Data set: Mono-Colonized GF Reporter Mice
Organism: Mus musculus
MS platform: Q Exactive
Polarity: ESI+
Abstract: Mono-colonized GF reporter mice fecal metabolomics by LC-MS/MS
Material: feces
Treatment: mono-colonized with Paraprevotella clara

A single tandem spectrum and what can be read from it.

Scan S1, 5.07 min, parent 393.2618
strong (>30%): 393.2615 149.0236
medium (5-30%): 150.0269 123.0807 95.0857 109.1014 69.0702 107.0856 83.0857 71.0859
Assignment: C21H38NaO5+; most likely C21H38O5 as [M+Na]+. No structure assigned. This scan alone may not settle the call.
Peak formulas, by exact mass: 69.0702 C5H9+ | 71.0859 C5H11+ | 83.0857 C6H11+ | 95.0857 C7H11+ | 107.0856 C8H11+ | 109.1014 C8H13+ | 393.2615 precursor
